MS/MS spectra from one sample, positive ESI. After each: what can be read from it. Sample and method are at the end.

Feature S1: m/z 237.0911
strong (over 50%): 209.0598 [C14H9O2+ (loss of C2H4)], 237.0910 [precursor] | weak (up to 15%): 55.9350, 57.0705, 69.0703, 95.0860, 107.0859, 109.1014, 121.1012, 137.0963, 177.1277, 179.1428, 183.9119, 209.1173, 213.9227, 219.0805 [C16H11O+ (loss of H2O)], 219.1757, 221.0596 [C15H9O2+ (loss of CH4)]
ID: C16H13O2+; most likely C16H12O2 as [M+H]+. No structure assigned. (p = 0.76). tR 8.6 min.
Chance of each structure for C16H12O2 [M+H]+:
2-Ethylanthraquinone, CCc1ccc2c(c1)C(=O)c1ccccc1C2=O, p=0.09
1-prop-2-enylxanthen-9-one, C=CCc1cccc2oc3ccccc3c(=O)c12, p=0.05
none of these, p=0.86

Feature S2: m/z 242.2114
strong (over 50%): 242.2115 [precursor] | medium (15 to 50%): 55.0550 [C4H7+ (loss of C10H21NO2)], 67.0549 [C5H7+ (loss of C9H21NO2)], 69.0705 [C5H9+ (loss of C9H19NO2)], 71.0497 [C4H7O+ (loss of C10H21NO)], 81.0704 [C6H9+ (loss of C8H19NO2)], 83.0859 [C6H11+ (loss of C8H17NO2)], 93.0700 [C7H9+ (loss of C7H19NO2)], 95.0860 [C7H11+ (loss of C7H17NO2)], 109.1014 [C8H13+ (loss of C6H15NO2)], 210.1850 [C13H24NO+ (loss of CH4O)], 225.1840 | weak (up to 15%): 79.0547 [C6H7+ (loss of C8H21NO2)], 97.1018 [C7H13+ (loss of C7H15NO2)], 107.0860 [C8H11+ (loss of C6H17NO2)], 133.1010 [C10H13+ (loss of C4H15NO2)], 147.1167 [C11H15+ (loss of C3H13NO2)], 175.1481 [C13H19+ (loss of CH9NO2)]
ID: C14H28NO2+; most likely C14H27NO2 as [M+H]+. No structure assigned. (p = 0.75). tR 8.7 min.
Chance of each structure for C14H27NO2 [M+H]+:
methyl (Z)-13-aminotridec-8-enoate, COC(=O)CCCCCCC=CCCCCN, p=0.41
none of these, p=0.59

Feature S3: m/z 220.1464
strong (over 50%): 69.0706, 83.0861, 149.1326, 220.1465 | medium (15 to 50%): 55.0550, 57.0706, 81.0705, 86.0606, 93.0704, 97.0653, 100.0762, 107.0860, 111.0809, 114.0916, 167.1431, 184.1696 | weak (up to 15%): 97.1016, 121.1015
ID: Neutral losses: HCl to 184.1696. Low-mass fragments fit 167.1431 C11H19O+, 149.1326 C11H17+, 121.1015 C9H13+, 114.0916 C6H12NO+, 111.0809 C7H11O+, 107.0860 C8H11+, 100.0762 C5H10NO+, 97.1016 C7H13+, 97.0653 C6H9O+, 93.0704 C7H9+, 86.0606 C4H8NO+, 83.0861 C6H11+, 81.0705 C6H9+, 69.0706 C5H9+. tR 8.8 min.

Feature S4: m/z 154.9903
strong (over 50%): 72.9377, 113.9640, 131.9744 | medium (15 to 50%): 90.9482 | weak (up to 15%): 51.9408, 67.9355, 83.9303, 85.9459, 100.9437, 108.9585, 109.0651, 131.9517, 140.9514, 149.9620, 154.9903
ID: Likely inorganic or metal-containing ion. (p = 0.80). tR 8.7 min.

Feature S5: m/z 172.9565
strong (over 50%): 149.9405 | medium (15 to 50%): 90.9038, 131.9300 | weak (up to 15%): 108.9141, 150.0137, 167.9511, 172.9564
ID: Likely inorganic or metal-containing ion. (p = 0.80). tR 8.8 min.

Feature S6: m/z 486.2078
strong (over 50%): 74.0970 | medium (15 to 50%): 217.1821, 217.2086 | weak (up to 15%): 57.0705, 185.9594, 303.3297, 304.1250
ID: Low-mass fragments fit 74.0970 C4H12N+, 57.0705 C4H9+. tR 8.7 min.

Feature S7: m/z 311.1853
strong (over 50%): 209.1172 [C12H17O3+ (loss of C5H10O2)] | medium (15 to 50%): 237.1121 [C13H17O4+ (loss of C4H10O)] | weak (up to 15%): 57.0706 [C4H9+], 74.0968, 83.0495, 109.1013, 111.0444 [C6H7O2+], 153.0542 [C8H9O3+ (loss of C9H18O2)], 159.9681, 181.0495, 181.1217, 191.1064 [C12H15O2+ (loss of C5H12O3)], 209.0946, 251.1427, 255.1240 [C13H19O5+ (loss of C4H8)], 303.3161
ID: C17H27O5+; most likely C17H26O5 as [M+H]+. No structure assigned. (p = 0.82). tR 8.6 min.

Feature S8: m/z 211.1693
strong (over 50%): 211.1690 [precursor] | medium (15 to 50%): 57.0707 [C4H9+ (loss of C9H14O2)], 69.0706 [C5H9+ (loss of C8H14O2)], 81.0704 [C6H9+ (loss of C7H14O2)], 95.0859 [C7H11+ (loss of C6H12O2)], 109.1014 [C8H13+ (loss of C5H10O2)], 123.0806 [C8H11O+ (loss of C5H12O)], 153.0909 [C9H13O2+ (loss of C4H10)], 155.1065 [C9H15O2+ (loss of C4H8)] | weak (up to 15%): 55.0549 [C4H7+ (loss of C9H16O2)], 67.0550 [C5H7+ (loss of C8H16O2)], 83.0858 [C6H11+ (loss of C7H12O2)], 93.0703 [C7H9+ (loss of C6H14O2)], 97.1012 [C7H13+ (loss of C6H10O2)], 107.0859 [C8H11+ (loss of C5H12O2)], 119.0856, 133.1011 [C10H13+ (loss of C3H10O2)], 175.1488 [C13H19+ (loss of 2 H2O)]
ID: C13H23O2+; most likely C13H22O2 as [M+H]+. No structure assigned. (p = 0.73). tR 8.7 min.

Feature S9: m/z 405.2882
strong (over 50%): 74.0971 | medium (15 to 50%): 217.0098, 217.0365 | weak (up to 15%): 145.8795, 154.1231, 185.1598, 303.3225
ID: Low-mass fragments fit 154.1231 C9H16NO+, 74.0971 C4H12N+. tR 8.9 min.

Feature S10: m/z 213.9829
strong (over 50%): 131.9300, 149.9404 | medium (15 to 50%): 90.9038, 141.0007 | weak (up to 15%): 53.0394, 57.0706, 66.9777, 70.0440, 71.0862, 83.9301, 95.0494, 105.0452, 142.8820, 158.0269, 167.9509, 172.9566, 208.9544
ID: Likely inorganic or metal-containing ion. This scan alone may not settle the call. (p = 0.78). tR 8.6 min.

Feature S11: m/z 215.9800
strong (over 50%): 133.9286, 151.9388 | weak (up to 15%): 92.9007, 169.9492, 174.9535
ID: Likely inorganic or metal-containing ion. (p = 0.80). tR 8.6 min.

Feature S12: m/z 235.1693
strong (over 50%): 235.1692 [precursor] | medium (15 to 50%): 57.0342 [C3H5O+ (loss of C12H18O)], 57.0706 [C4H9+ (loss of C11H14O2)], 121.1014 [C9H13+ (loss of C6H10O2)], 179.1432 [C12H19O+ (loss of C3H4O)], 189.1631, 217.1589 [C15H21O+ (loss of H2O)] | weak (up to 15%): 69.0705 [C5H9+ (loss of C10H14O2)], 93.0704 [C7H9+ (loss of C8H14O2)], 95.0861 [C7H11+ (loss of C8H12O2)], 119.0858 [C9H11+ (loss of C6H12O2)], 133.1010 [C10H13+ (loss of C5H10O2)], 135.1166 [C10H15+ (loss of C5H8O2)], 149.0953, 161.1326 [C12H17+ (loss of C3H6O2)], 163.1121 [C11H15O+ (loss of C4H8O)], 179.0705, 179.1063 [C11H15O2+ (loss of C4H8)]
ID: C15H23O2+; most likely C15H22O2 as [M+H]+. No structure assigned. (p = 0.89). tR 8.8 min.

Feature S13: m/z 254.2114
strong (over 50%): 95.0860 [C7H11+ (loss of C8H17NO2)], 98.9845 | medium (15 to 50%): 67.0550 [C5H7+ (loss of C10H21NO2)], 81.0705 [C6H9+ (loss of C9H19NO2)], 109.1015 [C8H13+ (loss of C7H15NO2)], 121.1014 [C9H13+ (loss of C6H15NO2)], 218.7790 | weak (up to 15%): 55.0548 [C4H7+ (loss of C11H21NO2)], 57.0342 [C3H5O+ (loss of C12H23NO)], 69.0705 [C5H9+ (loss of C10H19NO2)], 79.0548 [C6H7+ (loss of C9H21NO2)], 83.0862 [C6H11+ (loss of C9H17NO2)], 93.0703 [C7H9+ (loss of C8H19NO2)], 107.0857 [C8H11+ (loss of C7H17NO2)], 123.1167 [C9H15+ (loss of C6H13NO2)], 135.1165 [C10H15+ (loss of C5H13NO2)], 149.1323 [C11H17+ (loss of C4H11NO2)], 237.1847 [C15H25O2+ (loss of NH3)]
ID: Ion formula C15H28NO2+; adduct and structure open. (p = 0.96). tR 8.7 min.

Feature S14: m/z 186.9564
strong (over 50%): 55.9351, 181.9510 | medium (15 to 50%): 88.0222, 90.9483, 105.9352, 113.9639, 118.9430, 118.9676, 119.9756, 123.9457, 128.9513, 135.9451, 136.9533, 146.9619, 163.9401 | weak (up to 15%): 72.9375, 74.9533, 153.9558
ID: Likely inorganic or metal-containing ion. (p = 0.80). tR 8.7 min.

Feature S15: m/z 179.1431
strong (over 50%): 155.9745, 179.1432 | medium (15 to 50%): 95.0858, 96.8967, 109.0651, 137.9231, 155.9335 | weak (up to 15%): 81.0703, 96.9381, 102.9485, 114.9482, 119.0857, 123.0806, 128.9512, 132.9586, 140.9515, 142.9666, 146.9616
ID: Ion formula C12H19O+; adduct and structure open. This scan alone may not settle the call. tR 8.8 min.

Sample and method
Source given for the study: environmental samples
Acquired on: Q Exactive
Setting: shipboard incubation experiment
Material: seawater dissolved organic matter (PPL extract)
Method: LC-MS/MS positive mode, Q Exactive
Project: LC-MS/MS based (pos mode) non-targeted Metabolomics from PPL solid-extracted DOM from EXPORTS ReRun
